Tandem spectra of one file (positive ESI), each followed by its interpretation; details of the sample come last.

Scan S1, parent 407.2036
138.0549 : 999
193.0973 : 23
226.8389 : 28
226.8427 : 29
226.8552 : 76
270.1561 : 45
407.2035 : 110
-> Low-mass fragments fit 138.0549 C7H8NO2+. Formula: undetermined. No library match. CE 30.

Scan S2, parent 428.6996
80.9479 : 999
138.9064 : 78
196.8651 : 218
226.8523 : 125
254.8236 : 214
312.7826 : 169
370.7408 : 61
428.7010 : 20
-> Likely inorganic or metal-containing ion. (p = 0.80). CE 30.

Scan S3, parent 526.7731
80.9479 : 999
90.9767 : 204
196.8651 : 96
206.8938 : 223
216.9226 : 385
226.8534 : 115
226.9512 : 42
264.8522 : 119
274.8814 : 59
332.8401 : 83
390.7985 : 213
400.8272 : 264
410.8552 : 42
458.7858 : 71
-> Likely inorganic or metal-containing ion. (p = 0.80). CE 30.

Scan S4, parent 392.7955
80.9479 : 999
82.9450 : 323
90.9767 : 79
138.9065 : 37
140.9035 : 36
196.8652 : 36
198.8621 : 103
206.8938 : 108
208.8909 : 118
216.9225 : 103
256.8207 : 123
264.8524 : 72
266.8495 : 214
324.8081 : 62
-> Likely inorganic or metal-containing ion. (p = 0.80). CE 30.

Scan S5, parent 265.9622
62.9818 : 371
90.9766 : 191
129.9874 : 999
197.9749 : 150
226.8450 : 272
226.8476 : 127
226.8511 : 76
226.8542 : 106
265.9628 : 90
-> Likely inorganic or metal-containing ion. (p = 0.80). CE 30.

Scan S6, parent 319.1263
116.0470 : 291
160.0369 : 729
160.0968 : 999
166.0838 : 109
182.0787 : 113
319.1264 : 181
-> Losses from the precursor: C8H13NO5 to 116.0470. Low-mass fragments fit 160.0968 C7H14NO3+. Candidate ion formulas, none certain: C14H20N2NaO5+ 0.10. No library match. CE 30.

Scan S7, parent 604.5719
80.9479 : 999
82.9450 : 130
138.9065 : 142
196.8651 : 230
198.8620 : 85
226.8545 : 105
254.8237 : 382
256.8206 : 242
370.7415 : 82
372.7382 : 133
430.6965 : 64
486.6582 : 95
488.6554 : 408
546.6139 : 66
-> Likely inorganic or metal-containing ion. (p = 0.80). CE 30.

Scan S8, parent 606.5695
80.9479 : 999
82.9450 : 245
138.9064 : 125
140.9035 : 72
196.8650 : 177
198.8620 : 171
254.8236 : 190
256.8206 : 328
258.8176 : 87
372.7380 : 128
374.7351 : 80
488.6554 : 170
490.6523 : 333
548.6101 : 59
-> Likely inorganic or metal-containing ion. (p = 0.80). CE 30.

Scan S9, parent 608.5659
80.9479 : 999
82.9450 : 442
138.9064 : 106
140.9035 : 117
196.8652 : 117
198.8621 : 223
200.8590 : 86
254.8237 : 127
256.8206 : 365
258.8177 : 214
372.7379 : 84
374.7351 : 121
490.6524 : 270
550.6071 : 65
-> Likely inorganic or metal-containing ion. (p = 0.80). CE 30.

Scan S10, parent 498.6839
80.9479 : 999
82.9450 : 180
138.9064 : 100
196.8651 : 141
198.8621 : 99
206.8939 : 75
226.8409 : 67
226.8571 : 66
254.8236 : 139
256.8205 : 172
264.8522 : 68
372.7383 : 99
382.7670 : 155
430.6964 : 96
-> Likely inorganic or metal-containing ion. (p = 0.80). CE 30.

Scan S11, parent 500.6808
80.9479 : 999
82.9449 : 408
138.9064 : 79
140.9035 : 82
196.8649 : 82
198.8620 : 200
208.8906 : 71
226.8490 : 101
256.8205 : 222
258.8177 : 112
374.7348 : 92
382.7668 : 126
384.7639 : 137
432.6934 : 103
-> Likely inorganic or metal-containing ion. (p = 0.80). CE 30.

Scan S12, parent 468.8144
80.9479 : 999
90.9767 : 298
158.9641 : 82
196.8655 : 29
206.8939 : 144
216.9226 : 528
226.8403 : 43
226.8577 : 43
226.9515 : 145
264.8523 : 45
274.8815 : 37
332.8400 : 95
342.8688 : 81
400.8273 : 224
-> Likely inorganic or metal-containing ion. (p = 0.80). CE 30.

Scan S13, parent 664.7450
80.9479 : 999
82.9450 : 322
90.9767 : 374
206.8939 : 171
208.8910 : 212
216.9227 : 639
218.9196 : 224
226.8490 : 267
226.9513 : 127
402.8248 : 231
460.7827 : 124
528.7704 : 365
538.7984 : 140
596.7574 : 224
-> Likely inorganic or metal-containing ion. (p = 0.80). CE 30.

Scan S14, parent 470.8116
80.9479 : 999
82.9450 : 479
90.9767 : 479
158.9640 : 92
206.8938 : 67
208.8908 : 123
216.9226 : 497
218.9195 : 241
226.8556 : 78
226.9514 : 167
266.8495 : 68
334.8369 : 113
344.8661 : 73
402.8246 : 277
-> Likely inorganic or metal-containing ion. (p = 0.80). CE 30.

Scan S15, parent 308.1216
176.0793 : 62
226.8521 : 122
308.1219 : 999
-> The ion is C12H19N3NaO5+. This ion alone may not settle the call. CE 30.

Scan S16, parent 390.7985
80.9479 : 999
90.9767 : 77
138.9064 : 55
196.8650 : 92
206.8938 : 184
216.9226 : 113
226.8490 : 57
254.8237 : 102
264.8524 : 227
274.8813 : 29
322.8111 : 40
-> Likely inorganic or metal-containing ion. (p = 0.80). CE 30.

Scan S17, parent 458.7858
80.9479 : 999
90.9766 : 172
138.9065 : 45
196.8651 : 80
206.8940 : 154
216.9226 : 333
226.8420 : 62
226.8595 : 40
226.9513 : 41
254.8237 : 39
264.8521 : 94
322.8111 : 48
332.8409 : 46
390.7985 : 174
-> Likely inorganic or metal-containing ion. (p = 0.80). CE 30.

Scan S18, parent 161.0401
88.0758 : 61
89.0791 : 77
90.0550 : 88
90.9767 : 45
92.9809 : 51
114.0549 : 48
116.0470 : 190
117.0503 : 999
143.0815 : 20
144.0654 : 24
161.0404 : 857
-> The ion is C7H7NNaO2+. What was isolated is the M+1 isotope of that ion. CE 30.

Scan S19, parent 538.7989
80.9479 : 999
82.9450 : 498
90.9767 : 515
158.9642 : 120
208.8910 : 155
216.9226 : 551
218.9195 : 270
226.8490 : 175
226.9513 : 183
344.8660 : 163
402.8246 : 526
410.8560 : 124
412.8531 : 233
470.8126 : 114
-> Likely inorganic or metal-containing ion. (p = 0.80). CE 30.

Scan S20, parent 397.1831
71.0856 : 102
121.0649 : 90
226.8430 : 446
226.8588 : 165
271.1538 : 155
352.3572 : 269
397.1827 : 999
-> Low-mass fragments fit 121.0649 C8H9O+, 71.0856 C5H11+. Formula: undetermined. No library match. CE 30.

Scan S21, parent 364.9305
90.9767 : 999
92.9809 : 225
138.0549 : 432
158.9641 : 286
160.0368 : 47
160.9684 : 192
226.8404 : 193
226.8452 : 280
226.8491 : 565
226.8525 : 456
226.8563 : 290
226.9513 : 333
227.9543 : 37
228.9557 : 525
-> Likely inorganic or metal-containing ion. (p = 0.80). CE 30.

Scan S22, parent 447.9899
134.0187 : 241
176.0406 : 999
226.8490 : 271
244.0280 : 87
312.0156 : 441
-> Candidate ion formulas, none certain: C17H10N3O8S2+ 0.29. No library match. CE 30.

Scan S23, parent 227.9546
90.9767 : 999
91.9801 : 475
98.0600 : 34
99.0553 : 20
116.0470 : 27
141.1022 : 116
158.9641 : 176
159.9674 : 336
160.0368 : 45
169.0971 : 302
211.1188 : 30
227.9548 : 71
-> Likely inorganic or metal-containing ion. (p = 0.80). CE 30.

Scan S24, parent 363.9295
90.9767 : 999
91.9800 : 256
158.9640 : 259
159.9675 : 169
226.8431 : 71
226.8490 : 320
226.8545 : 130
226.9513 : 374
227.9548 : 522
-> Likely inorganic or metal-containing ion. (p = 0.80). CE 30.

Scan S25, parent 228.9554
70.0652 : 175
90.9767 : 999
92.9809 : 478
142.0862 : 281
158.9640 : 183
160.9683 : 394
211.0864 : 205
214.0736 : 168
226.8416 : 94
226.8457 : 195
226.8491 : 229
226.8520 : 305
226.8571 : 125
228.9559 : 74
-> Likely inorganic or metal-containing ion. (p = 0.80). CE 30.

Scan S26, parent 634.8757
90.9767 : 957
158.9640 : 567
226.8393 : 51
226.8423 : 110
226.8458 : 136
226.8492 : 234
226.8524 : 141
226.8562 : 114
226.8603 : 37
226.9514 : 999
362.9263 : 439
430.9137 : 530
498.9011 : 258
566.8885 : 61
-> Likely inorganic or metal-containing ion. (p = 0.80). CE 30.

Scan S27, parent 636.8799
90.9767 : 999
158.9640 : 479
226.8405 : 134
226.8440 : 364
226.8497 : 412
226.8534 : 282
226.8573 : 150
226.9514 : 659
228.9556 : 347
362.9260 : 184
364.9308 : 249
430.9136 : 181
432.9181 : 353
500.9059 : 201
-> Likely inorganic or metal-containing ion. (p = 0.80). CE 30.

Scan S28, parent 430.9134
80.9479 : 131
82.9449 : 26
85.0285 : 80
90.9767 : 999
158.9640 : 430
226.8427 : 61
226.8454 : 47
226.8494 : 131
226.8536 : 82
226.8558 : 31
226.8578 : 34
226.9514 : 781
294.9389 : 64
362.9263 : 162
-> Likely inorganic or metal-containing ion. (p = 0.80). CE 30.

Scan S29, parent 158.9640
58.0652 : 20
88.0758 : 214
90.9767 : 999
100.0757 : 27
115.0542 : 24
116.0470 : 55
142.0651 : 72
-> Likely inorganic or metal-containing ion. A better scan would help confirm this. (p = 0.78). CE 30.
